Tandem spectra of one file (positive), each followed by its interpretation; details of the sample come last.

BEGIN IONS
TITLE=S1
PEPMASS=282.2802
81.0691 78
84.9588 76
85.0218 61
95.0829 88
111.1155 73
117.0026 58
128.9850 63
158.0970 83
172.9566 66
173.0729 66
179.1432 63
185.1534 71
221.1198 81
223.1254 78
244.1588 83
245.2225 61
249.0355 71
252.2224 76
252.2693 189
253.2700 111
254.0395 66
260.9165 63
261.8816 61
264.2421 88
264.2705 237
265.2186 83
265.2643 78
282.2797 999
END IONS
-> Tentative composition C18H36NO+. RT 326 s.

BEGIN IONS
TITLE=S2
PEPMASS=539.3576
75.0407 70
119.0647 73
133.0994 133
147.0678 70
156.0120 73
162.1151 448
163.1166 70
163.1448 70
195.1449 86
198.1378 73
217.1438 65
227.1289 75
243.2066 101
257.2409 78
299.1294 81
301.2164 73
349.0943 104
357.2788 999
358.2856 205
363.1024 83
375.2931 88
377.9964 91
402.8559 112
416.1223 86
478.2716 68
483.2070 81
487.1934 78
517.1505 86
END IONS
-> Tentative composition C30H51O8+. This scan alone may not settle the call. RT 297 s.
Peak formulas, by exact mass: 217.1438: C11H21O4+; 227.1289: C12H19O4+; 301.2164: C20H29O2+; 357.2788: C24H37O2+; 375.2931: C24H39O3+

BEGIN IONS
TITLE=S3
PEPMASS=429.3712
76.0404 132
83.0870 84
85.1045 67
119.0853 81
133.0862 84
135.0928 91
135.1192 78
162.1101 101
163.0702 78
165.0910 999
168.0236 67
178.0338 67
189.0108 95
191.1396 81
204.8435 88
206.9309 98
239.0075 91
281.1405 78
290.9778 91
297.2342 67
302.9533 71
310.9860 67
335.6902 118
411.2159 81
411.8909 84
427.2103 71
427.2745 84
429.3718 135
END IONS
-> Tentative composition C29H49O2+. This scan alone may not settle the call. RT 321 s.
Peak formulas, by exact mass: 83.0870: C6H11+; 119.0853: C9H11+; 165.0910: C10H13O2+; 429.3718: precursor

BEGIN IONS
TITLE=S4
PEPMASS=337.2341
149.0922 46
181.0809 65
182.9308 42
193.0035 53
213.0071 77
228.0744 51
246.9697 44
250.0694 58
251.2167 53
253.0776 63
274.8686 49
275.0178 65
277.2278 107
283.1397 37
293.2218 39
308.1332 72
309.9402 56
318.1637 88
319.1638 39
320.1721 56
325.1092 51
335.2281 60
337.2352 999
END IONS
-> The ion is C18H34NaO4+. This ion alone may not settle the call. RT 308 s.

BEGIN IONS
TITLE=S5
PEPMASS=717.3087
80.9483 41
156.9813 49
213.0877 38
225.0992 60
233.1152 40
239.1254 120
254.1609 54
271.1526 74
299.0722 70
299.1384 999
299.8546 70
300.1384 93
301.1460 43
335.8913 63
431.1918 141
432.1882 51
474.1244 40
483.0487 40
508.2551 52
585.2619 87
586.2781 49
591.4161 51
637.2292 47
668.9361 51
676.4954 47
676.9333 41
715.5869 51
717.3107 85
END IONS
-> Tentative composition C38H45N4O10+. This scan alone may not settle the call. RT 306 s.
Chance of each structure for C38H44N4O10 [M+H]+: C=CC1=C(C)C(=Cc2[nH]c(Cc3[nH]c(C=C4NC(=O)C(C)=C4C=C)c(C)c3CCC(=O)O)c(CCC(=O)OC3OCC(O)C(O)C3O)c2C)NC1=O, p=0.25; none of these, p=0.75
Peak formulas, by exact mass: 239.1254: C8H19N2O6+; 254.1609: C10H24NO6+; 432.1882: C19H30NO10+; 637.2292: C35H33N4O8+ (loss of C3H12O2); 717.3107: precursor

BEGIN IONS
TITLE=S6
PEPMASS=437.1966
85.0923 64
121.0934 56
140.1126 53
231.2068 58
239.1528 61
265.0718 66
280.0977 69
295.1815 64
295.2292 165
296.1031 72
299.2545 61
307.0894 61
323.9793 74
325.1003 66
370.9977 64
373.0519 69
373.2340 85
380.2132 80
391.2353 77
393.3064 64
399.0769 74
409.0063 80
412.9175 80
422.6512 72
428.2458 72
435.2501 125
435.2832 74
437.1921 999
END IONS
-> Tentative composition C24H30NaO6+. This scan alone may not settle the call. RT 322 s.

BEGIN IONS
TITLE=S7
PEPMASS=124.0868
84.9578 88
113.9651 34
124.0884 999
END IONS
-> Tentative composition C6H10N3+. This scan alone may not settle the call. RT 302 s.

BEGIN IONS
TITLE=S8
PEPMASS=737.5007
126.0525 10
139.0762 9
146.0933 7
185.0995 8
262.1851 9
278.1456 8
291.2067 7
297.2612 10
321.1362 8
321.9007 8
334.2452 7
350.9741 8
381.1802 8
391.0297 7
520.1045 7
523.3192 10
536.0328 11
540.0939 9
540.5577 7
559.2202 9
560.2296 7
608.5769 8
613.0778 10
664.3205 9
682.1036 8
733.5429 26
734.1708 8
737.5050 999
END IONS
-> The ion is C36H74NaO13+. This ion alone may not settle the call. RT 324 s.

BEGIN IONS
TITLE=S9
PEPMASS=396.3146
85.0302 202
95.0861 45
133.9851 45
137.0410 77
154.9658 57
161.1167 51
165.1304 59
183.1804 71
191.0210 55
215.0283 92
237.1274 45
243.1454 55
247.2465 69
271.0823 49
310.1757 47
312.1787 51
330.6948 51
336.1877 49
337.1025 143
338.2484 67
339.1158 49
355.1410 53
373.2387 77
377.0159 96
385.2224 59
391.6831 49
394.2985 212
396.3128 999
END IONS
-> Tentative composition C23H42NO4+. This scan alone may not settle the call. RT 328 s.

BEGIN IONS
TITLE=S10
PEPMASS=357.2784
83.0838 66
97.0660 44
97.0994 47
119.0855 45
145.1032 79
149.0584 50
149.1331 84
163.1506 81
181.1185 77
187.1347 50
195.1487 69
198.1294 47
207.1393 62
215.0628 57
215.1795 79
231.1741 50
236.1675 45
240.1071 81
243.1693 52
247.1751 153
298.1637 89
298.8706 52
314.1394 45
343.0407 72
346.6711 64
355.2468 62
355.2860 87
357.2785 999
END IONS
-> The ion is C24H37O2+. This scan alone may not settle the call. RT 297 s.

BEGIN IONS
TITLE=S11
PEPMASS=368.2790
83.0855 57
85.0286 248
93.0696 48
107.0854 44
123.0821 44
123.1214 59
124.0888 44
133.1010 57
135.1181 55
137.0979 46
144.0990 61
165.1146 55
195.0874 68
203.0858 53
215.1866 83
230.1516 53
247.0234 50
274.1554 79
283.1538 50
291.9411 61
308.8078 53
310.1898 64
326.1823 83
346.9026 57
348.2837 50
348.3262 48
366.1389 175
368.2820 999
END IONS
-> Tentative composition C21H38NO4+. RT 297 s.

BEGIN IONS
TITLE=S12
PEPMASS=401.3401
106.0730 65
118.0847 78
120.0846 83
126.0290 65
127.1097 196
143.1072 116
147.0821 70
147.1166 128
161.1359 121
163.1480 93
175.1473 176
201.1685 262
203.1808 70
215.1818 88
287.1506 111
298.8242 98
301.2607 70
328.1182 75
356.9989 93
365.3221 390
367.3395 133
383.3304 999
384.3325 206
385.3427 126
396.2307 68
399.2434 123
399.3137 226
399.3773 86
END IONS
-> Tentative composition C27H45O2+. RT 317 s.
Chance of each structure: alfacalcidol, C=C1C(=CC=C2CCCC3(C)C2CCC3C(C)CCCC(C)C)CC(O)CC1O as [M+H]+, p=0.27; cholesta-5,7-dien-3beta,25-diol, CC(CCCC(C)(C)O)C1CCC2C3=CC=C4CC(O)CCC4(C)C3CCC21C as [M+H]+, p=0.07; 7alpha,25-dihydroxycholesterol, CC(CCCC(C)(C)O)C1CCC2C3C(O)C=C4CC(O)CCC4(C)C3CCC12C as [M+H-H2O]+, p=0.05; none of these, p=0.61
Peak formulas, by exact mass: 143.1072: C8H15O2+; 147.0821: C10H11O+; 147.1166: C11H15+; 163.1480: C12H19+; 175.1473: C13H19+; 203.1808: C15H23+; 215.1818: C16H23+; 365.3221: C27H41+ (loss of 2 H2O); 383.3304: C27H43O+ (loss of H2O)

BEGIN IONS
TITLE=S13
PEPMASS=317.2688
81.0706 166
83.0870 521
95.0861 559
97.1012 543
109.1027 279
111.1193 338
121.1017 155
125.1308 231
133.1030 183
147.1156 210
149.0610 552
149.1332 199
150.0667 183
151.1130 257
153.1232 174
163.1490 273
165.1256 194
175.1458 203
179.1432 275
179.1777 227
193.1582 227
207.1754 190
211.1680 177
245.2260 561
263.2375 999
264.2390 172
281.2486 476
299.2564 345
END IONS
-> Tentatively 9,10-Dihydroxystearic acid, CCCCCCCCC(O)C(O)CCCCCCCC(=O)O or a related isomer (C18H36O4, [M+H]+). This scan alone may not settle the call. RT 295 s.
Chance of each structure for C18H36O4 [M+H]+: 9,10-Dihydroxystearic acid, CCCCCCCCC(O)C(O)CCCCCCCC(=O)O, p=0.41; 9,18-dihydroxyoctadecanoic acid, O=C(O)CCCCCCCC(O)CCCCCCCCCO, p=0.07; 8,11-dihydroxyoctadecanoic acid, CCCCCCCC(O)CCC(O)CCCCCCC(=O)O, p=0.03; none of these, p=0.49
Peak formulas, by exact mass: 81.0706: C6H9+; 83.0870: C6H11+; 95.0861: C7H11+; 97.1012: C7H13+; 109.1027: C8H13+; 121.1017: C9H13+; 133.1030: C10H13+; 149.1332: C11H17+; 151.1130: C10H15O+; 163.1490: C12H19+; 245.2260: C18H29+ (loss of H8O4); 263.2375: C18H31O+ (loss of 3 H2O); 281.2486: C18H33O2+ (loss of 2 H2O); 299.2564: C18H35O3+ (loss of H2O)

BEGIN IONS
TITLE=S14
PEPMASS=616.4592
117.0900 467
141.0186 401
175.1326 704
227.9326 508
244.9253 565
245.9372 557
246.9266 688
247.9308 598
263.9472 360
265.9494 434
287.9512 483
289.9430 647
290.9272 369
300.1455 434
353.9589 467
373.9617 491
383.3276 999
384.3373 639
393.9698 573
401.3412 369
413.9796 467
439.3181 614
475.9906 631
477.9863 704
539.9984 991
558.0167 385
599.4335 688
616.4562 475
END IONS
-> Tentative composition C30H66NO11+. This scan alone may not settle the call. Some main peaks are unassigned, so the spectrum may be mixed. RT 294 s.

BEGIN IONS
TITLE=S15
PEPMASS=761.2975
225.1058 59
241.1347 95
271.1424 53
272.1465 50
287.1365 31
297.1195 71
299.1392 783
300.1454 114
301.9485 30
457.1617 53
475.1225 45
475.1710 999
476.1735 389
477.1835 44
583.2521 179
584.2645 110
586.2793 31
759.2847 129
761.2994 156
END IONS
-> Tentatively C=CC1=C(C)C(=Cc2[nH]c(Cc3[nH]c(C=C4NC(=O)C(C)=C4C=C)c(C)c3CCC(=O)O)c(CCC(=O)OC3C(O)OC(C(=O)O)C(O)C3O)c2C)NC1=O or a related isomer (C39H44N4O12, [M+H]+). Class: Tetrapyrroles and derivatives. RT 298 s.
Chance of each structure for C39H44N4O12 [M+H]+: Bilirubin glucuronide, C=CC1=C(C)C(=Cc2[nH]c(Cc3[nH]c(C=C4NC(=O)C(C)=C4C=C)c(C)c3CCC(=O)O)c(CCC(=O)OC3OC(C(=O)O)C(O)C(O)C3O)c2C)NC1=O, p=0.22; mono(glucosyluronic acid)bilirubin, C=CC1=C(C)C(=Cc2[nH]c(Cc3[nH]c(C=C4NC(=O)C(C)=C4C=C)c(C)c3CCC(=O)OC3OC(C(=O)O)C(O)C(O)C3O)c(CCC(=O)O)c2C)NC1=O, p=0.13; C=CC1=C(C)C(=Cc2[nH]c(Cc3[nH]c(C=C4NC(=O)C(C)=C4C=C)c(C)c3CCC(=O)O)c(CCC(=O)OC3C(O)OC(C(=O)O)C(O)C3O)c2C)NC1=O, p=0.12; C=CC1=C(C)C(=Cc2[nH]c(Cc3[nH]c(C=C4NC(=O)C(C)=C4C=C)c(C)c3CCC(=O)OC3C(O)C(O)OC(C(=O)O)C3O)c(CCC(=O)O)c2C)NC1=O, p=0.04; C=CC1=C(C)C(=Cc2[nH]c(Cc3[nH]c(C=C4NC(=O)C(C)=C4C=C)c(C)c3CCC(=O)O)c(CCC(=O)OC3C(O)C(O)OC(C(=O)O)C3O)c2C)NC1=O, p=0.03; none of these, p=0.46
Peak formulas, by exact mass: 241.1347: C15H17N2O+; 761.2994: precursor

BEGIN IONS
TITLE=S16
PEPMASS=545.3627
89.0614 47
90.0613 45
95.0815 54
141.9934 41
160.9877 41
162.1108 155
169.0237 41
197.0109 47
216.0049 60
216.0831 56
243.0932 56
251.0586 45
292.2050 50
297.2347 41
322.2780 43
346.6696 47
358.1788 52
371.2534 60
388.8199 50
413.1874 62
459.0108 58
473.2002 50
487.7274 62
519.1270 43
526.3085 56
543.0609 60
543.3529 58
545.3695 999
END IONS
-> By mass alone: 169.0237 C6H5N2O4+, 89.0614 C4H9O2+. Often a marker: 89.0614 (polyethylene glycol unit); isomers are possible. RT 329 s.

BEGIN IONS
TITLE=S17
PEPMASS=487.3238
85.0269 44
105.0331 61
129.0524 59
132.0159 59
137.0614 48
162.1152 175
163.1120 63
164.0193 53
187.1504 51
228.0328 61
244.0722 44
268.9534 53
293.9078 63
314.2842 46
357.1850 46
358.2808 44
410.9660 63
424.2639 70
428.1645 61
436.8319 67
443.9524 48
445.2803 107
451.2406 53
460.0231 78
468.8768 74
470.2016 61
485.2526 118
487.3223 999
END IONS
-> Precursor loses C3H6 to 445.2803, C5H7NO3 to 358.2808. RT 310 s.

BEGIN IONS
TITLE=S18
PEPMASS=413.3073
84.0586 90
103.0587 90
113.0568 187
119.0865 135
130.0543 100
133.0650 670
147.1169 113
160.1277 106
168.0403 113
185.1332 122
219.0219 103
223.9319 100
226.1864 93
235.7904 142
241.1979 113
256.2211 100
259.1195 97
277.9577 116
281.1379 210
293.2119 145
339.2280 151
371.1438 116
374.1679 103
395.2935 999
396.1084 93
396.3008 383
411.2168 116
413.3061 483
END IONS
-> Tentative composition C27H41O3+. RT 321 s.
Peak formulas, by exact mass: 119.0865: C9H11+; 133.0650: C9H9O+; 147.1169: C11H15+; 185.1332: C14H17+; 241.1979: C18H25+; 293.2119: C18H29O3+; 395.2935: C27H39O2+ (loss of H2O); 413.3061: precursor

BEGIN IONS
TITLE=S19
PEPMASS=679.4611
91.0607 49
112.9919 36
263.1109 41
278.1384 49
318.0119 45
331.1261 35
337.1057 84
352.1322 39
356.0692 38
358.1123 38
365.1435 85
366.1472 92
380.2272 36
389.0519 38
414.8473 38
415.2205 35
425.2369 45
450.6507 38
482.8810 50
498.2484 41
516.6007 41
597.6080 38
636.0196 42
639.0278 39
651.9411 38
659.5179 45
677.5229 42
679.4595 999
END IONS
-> Tentative composition C33H68NaO12+. This ion alone may not settle the call. RT 306 s.

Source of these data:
Organism: Homo sapiens
Acquired on: impact
Study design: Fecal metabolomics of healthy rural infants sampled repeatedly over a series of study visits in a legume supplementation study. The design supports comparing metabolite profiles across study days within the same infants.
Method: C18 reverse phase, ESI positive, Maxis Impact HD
Time: day 6
Material: feces
Extract: ethanol-water (9:1)
Clinical group: healthy
Dataset: Malawi Legume Study
Keywords: Stool, metabolomics
